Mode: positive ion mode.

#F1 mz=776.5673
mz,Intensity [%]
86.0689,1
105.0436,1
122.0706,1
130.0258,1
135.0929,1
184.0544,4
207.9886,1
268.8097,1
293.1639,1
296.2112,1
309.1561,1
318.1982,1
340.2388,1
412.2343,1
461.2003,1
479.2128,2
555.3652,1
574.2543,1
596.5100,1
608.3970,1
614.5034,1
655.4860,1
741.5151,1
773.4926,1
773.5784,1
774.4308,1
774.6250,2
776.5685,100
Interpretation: Best ion formula, uncertain: C43H79NNaO9+. Observed at 7.2 min.

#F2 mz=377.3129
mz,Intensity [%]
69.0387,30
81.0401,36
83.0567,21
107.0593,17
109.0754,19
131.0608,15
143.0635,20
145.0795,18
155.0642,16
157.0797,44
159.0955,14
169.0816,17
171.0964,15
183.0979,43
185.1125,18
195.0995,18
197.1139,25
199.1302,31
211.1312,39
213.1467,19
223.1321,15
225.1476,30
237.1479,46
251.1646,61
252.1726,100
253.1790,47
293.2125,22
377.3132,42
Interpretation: Fragments with one fitting formula: 131.0608 C8H7N2+, 109.0754 C6H9N2+. Observed at 7.3 min.

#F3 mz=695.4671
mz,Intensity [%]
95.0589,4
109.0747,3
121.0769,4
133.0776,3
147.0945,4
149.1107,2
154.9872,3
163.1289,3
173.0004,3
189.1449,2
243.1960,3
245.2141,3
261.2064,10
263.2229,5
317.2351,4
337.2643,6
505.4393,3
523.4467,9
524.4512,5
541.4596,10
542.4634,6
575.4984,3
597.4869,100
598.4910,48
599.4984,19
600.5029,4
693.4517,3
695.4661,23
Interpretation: Best ion formula, uncertain: C39H68O8P+. (p = 0.60). Observed at 7.0 min.
Peak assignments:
- 695.4661 = C39H68O8P+ precursor
- 597.4869 = C39H65O4+ (loss of H3PO4)
- 541.4596 = C36H61O3+
- 263.2229 = C14H31O4+
- 261.2064 = C14H29O4+

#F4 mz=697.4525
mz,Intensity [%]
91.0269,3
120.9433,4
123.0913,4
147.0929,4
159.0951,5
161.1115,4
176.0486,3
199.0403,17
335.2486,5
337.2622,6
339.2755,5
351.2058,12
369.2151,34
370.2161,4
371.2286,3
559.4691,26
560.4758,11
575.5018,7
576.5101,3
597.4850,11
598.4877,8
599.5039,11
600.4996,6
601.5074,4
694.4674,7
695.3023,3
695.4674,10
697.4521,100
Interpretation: Fragments with one fitting formula: 123.0913 C7H11N2+. Observed at 7.5 min.

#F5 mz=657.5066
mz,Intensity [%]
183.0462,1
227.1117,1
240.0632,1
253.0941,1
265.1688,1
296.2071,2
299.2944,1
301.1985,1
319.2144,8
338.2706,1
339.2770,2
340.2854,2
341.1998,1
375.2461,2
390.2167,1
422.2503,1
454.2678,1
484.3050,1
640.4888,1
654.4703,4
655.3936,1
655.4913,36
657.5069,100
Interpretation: Tentative formulas, best first: C36H69N2O8+ (67% of fragment height). Observed at 7.5 min.

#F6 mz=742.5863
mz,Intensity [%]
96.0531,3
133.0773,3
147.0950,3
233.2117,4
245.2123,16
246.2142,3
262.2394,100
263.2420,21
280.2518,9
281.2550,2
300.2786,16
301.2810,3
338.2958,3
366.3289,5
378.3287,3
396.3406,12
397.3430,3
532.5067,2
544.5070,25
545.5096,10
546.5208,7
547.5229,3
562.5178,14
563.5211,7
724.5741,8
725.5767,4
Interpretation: Best ion formula, uncertain: C42H80NO9+. Observed at 7.3 min.

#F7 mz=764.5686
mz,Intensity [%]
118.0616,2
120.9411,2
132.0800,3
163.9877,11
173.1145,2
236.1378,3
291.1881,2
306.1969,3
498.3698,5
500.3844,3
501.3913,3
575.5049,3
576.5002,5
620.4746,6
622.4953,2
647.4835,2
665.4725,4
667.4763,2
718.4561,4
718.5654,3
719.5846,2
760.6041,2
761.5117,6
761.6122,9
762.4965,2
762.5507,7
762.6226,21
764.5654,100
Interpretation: Best ion formula, uncertain: C42H79NNaO9+. This ion alone may not settle the call. Observed at 7.4 min.

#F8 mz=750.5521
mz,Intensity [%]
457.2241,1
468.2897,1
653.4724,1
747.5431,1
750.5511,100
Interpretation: Best ion formula, uncertain: C41H77NNaO9+. This scan alone may not settle the call. Observed at 7.1 min.

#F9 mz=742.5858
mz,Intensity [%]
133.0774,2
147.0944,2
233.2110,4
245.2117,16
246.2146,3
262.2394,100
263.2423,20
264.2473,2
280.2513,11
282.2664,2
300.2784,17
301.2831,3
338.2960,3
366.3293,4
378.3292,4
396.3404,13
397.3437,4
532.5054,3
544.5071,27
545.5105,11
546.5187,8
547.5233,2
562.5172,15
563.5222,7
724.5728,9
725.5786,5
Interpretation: Best ion formula, uncertain: C42H80NO9+. Observed at 7.3 min.

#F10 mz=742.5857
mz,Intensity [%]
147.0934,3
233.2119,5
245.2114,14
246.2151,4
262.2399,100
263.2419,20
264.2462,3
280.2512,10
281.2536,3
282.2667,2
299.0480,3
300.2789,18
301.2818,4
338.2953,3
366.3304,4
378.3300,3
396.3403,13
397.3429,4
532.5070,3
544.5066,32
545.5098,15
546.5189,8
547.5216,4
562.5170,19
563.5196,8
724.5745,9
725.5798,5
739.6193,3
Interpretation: Best ion formula, uncertain: C42H80NO9+. Observed at 7.3 min.

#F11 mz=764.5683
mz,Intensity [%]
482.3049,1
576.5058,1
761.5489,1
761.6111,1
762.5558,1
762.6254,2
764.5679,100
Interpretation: Best ion formula, uncertain: C42H79NNaO9+. This ion alone may not settle the call. Observed at 7.3 min.

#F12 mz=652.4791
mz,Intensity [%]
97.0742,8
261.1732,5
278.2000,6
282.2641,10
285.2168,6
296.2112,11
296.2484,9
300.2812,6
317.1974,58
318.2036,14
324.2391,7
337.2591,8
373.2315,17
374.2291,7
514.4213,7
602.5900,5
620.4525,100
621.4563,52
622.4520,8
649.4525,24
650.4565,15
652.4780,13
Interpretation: Best ion formula, uncertain: C37H66NO8+. (p = 0.63). Observed at 7.3 min.
Ranked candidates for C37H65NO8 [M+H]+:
- CCCC1OC(=O)C(C)CC(C)CCCCCCC(=O)CCCC(CC)C=CC=C(COC)CCC(O)C(O)CC(O)CN=C1O, p=35%
- other, p=65%
Peak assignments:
- 652.4780 = C37H66NO8+ precursor
- 620.4525 = C36H62NO7+ (loss of CH4O)
- 337.2591 = C17H37O6+
- 324.2391 = C15H34NO6+
- 317.1974 = C16H29O6+

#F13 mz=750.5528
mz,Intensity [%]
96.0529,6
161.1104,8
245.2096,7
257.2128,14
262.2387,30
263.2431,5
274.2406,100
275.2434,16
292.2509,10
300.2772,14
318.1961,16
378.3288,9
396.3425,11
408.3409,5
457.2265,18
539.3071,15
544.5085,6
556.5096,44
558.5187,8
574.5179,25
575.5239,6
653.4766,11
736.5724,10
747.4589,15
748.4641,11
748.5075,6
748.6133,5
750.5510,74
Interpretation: Best ion formula, uncertain: C43H76NO9+. This scan alone may not settle the call. Observed at 7.2 min.

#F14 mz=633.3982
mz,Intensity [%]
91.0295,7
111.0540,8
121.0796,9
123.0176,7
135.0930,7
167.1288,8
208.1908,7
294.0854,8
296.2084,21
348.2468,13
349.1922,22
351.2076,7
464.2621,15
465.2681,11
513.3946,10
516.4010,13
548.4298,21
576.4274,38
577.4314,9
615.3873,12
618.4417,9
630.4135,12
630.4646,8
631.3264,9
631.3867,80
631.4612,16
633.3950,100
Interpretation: Precursor loses H2O to 615.3873. Fragments with one fitting formula: 167.1288 C8H15N4+, 91.0295 C5H3N2+. Observed at 7.1 min.

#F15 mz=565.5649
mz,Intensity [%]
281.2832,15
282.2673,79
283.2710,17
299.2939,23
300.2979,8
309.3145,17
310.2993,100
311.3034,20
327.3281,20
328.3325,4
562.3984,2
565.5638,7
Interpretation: Tentative formulas, best first: C36H73N2O2+ (61% of fragment height). Observed at 7.4 min.

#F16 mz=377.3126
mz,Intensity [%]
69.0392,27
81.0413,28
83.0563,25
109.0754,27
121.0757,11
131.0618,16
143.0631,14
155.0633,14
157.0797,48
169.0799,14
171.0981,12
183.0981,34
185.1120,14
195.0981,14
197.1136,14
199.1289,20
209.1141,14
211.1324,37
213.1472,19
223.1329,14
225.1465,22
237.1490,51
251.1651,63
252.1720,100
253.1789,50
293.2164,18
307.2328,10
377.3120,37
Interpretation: Fragments with one fitting formula: 121.0757 C7H9N2+, 109.0754 C6H9N2+. Observed at 7.2 min.

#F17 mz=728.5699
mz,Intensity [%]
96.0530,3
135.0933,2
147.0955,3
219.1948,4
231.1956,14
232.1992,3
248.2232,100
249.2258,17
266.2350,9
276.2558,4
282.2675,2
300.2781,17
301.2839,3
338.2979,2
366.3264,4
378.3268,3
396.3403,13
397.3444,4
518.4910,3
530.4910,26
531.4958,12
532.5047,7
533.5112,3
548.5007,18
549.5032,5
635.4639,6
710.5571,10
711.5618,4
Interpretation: Probably HexCer 35:2;O3, C41H77NO9, as [M+H]+. (p = 0.76). Observed at 7.1 min.
Peak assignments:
- 710.5571 = C41H76NO8+ (loss of H2O)
- 548.5007 = C35H66NO3+
- 396.3403 = C28H44O+•
- 248.2232 = C13H30NO3+
- 231.1956 = C13H27O3+
- 219.1948 = C12H27O3+

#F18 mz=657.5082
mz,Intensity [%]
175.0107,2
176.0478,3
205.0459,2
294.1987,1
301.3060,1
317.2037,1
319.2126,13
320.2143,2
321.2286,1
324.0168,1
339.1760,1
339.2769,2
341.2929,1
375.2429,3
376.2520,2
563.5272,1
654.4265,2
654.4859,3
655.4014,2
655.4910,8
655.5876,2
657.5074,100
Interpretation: Best ion formula, uncertain: C39H70NaO6+. This spectrum alone may not be enough to confirm it. Observed at 7.7 min.

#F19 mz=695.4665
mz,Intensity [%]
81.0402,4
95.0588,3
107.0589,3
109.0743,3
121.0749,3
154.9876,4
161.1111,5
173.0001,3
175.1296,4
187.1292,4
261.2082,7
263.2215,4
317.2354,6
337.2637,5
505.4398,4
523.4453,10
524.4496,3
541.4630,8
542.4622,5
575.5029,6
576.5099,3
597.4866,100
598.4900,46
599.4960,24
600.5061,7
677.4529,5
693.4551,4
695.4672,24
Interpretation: Best ion formula, uncertain: C39H68O8P+. (p = 0.60). Observed at 7.0 min.
Peak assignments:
- 695.4672 = C39H68O8P+ precursor
- 677.4529 = C39H66O7P+ (loss of H2O)
- 597.4866 = C39H65O4+ (loss of H3PO4)
- 575.5029 = C37H67O4+
- 541.4630 = C36H61O3+

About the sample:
Organism or sample type: Ramaria flavobrunnescens var. aromatica
MS platform: impact HD
Study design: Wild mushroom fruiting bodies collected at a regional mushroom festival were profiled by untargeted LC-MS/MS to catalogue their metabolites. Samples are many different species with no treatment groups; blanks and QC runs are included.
Extract: methanol
Material: mushroom fruiting body tissue
Setting: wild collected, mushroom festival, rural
Study: Mount Pisgah Mushrooms 2019 Samples
Keywords: Mushrooms, Mount Pisgah
Accession: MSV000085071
